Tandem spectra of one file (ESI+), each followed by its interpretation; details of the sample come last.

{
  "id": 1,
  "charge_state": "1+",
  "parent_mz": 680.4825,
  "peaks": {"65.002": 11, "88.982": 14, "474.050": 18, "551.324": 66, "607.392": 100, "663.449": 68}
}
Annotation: Main product ions: 663.449 C42H64O4P+, 607.392 C38H56O4P+, 551.324 C34H48O4P+, 65.002 C4HO+. Tentatively Tris(2,4-di-tert-butylphenyl)phosphate, CC(C)(C)c1ccc(OP(=O)(Oc2ccc(C(C)(C)C)cc2C(C)(C)C)Oc2ccc(C(C)(C)C)cc2C(C)(C)C)c(C(C)(C)C)c1 (C42H63O4P, [M+NH4]+).
Chance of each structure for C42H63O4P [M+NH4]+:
0.70 Tris(2,4-di-tert-butylphenyl)phosphate, CC(C)(C)c1ccc(OP(=O)(Oc2ccc(C(C)(C)C)cc2C(C)(C)C)Oc2ccc(C(C)(C)C)cc2C(C)(C)C)c(C(C)(C)C)c1
0.04 tris(3,5-ditert-butylphenyl) phosphate, CC(C)(C)c1cc(OP(=O)(Oc2cc(C(C)(C)C)cc(C(C)(C)C)c2)Oc2cc(C(C)(C)C)cc(C(C)(C)C)c2)cc(C(C)(C)C)c1
0.26 none of these

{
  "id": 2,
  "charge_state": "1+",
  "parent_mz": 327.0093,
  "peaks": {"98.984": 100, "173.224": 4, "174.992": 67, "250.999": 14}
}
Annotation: Tentative composition C9H19Cl3O4P+.
Chance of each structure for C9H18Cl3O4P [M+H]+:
0.39 Tris(2-chloropropyl) phosphate, CC(Cl)COP(=O)(OCC(C)Cl)OCC(C)Cl
0.17 Tris(1-chloro-2-propyl)phosphate, CC(CCl)OP(=O)(OC(C)CCl)OC(C)CCl
0.06 bis(1-chloropropan-2-yl) 2-chloropropyl phosphate, CC(Cl)COP(=O)(OC(C)CCl)OC(C)CCl
0.04 1-chloropropan-2-yl bis(2-chloropropyl) phosphate, CC(Cl)COP(=O)(OCC(C)Cl)OC(C)CCl
0.04 Tris(3-chloropropyl) phosphate, O=P(OCCCCl)(OCCCCl)OCCCCl
0.30 none of these

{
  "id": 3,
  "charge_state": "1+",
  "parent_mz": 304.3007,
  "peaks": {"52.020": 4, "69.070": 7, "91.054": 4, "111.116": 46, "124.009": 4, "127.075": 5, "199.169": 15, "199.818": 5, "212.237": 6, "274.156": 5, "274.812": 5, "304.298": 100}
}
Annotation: The ion is C21H38N+. This scan alone may not settle the call.

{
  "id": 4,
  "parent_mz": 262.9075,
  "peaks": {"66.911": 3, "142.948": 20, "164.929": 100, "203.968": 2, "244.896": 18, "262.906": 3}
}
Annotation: Reads as inorganic or metal-containing ion.

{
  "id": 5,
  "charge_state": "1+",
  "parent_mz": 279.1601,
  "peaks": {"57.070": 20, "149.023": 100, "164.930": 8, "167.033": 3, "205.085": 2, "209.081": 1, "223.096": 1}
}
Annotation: Fragment formulas: 149.023 C8H5O3+, 57.070 C4H9+. [M+H]+ of C16H22O4; a weak lead is Dibutyl phthalate, CCCCOC(=O)c1ccccc1C(=O)OCCCC or something close to it.
Chance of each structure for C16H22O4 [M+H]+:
0.55 Dibutyl phthalate, CCCCOC(=O)c1ccccc1C(=O)OCCCC
0.11 Diisobutyl phthalate, CC(C)COC(=O)c1ccccc1C(=O)OCC(C)C
0.34 none of these

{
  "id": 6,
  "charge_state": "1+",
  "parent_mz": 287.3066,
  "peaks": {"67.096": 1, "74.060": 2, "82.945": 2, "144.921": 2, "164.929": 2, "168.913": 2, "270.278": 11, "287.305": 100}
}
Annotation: Mass differences fit NH3 to 270.278. Tentative composition C17H39N2O+. This scan alone may not settle the call.

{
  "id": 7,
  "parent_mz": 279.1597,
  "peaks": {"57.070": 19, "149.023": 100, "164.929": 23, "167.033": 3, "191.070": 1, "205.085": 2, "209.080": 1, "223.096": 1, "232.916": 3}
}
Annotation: Fragments: 149.023 C8H5O3+, 57.070 C4H9+. [M+H]+ of C16H22O4; a weak lead is Dibutyl phthalate, CCCCOC(=O)c1ccccc1C(=O)OCCCC or something close to it.
Chance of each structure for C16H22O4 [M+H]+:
0.54 Dibutyl phthalate, CCCCOC(=O)c1ccccc1C(=O)OCCCC
0.11 Diisobutyl phthalate, CC(C)COC(=O)c1ccccc1C(=O)OCC(C)C
0.35 none of these

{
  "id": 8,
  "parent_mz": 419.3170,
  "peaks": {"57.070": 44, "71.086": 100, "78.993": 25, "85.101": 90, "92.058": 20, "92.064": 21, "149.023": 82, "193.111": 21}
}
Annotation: Formula candidates: C26H43O4+ (65% of fragment height).

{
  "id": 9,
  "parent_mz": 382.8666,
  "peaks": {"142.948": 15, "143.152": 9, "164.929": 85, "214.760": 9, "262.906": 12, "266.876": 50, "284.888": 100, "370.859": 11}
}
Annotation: Reads as inorganic or metal-containing ion.

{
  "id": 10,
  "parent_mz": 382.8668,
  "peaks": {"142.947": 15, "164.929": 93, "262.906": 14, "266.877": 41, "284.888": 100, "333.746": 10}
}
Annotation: Reads as inorganic or metal-containing ion.

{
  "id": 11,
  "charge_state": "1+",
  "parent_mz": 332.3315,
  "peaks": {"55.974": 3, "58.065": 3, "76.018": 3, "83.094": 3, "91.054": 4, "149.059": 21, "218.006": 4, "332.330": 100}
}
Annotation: Assigned ions: 91.054 C7H7+, 58.065 C3H8N+. Tentative composition C23H42N+.

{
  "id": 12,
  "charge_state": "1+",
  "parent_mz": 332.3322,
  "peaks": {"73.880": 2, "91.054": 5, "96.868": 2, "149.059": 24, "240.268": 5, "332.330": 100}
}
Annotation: Main product ions: 240.268 C16H34N+, 91.054 C7H7+. The ion is C23H42N+.

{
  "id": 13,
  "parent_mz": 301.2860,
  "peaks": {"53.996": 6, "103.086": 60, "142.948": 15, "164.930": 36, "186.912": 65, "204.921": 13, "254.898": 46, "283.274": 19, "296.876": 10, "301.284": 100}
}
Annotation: Mass differences fit H2O to 283.274.

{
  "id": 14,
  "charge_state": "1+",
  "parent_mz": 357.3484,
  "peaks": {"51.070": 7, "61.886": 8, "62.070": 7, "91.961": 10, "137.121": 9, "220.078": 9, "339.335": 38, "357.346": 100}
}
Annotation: Formula candidates: C21H45N2O2+ (26% of fragment height). If right, neutral C21H44N2O2, [M+H]+.

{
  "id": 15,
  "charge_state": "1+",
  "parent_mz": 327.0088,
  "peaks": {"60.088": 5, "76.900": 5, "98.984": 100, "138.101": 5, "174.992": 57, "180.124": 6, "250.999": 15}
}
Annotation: Tentative composition C9H19Cl3O4P+.
Chance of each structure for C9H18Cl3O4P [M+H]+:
0.39 Tris(2-chloropropyl) phosphate, CC(Cl)COP(=O)(OCC(C)Cl)OCC(C)Cl
0.17 Tris(1-chloro-2-propyl)phosphate, CC(CCl)OP(=O)(OC(C)CCl)OC(C)CCl
0.06 bis(1-chloropropan-2-yl) 2-chloropropyl phosphate, CC(Cl)COP(=O)(OC(C)CCl)OC(C)CCl
0.04 1-chloropropan-2-yl bis(2-chloropropyl) phosphate, CC(Cl)COP(=O)(OCC(C)Cl)OC(C)CCl
0.04 Tris(3-chloropropyl) phosphate, O=P(OCCCCl)(OCCCCl)OCCCCl
0.30 none of these

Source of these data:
Organism: Homo sapiens
Mass spectrometer: Thermo Q Exactive Orbitrap
Study design: Lipidomics of CWR22res prostate cancer cells comparing empty-vector control with THEM6 overexpression. Part of a study of how THEM6 shapes lipid remodelling, especially ether lipids, in castration-resistant prostate cancer. Each line was run in three biological replicates with three injection sets.
Sample: extract: butanol-methanol 1:1; material: prostate cancer cells; genotype: empty vector control; strain: CWR22res; condition: CWR22res_EV
Data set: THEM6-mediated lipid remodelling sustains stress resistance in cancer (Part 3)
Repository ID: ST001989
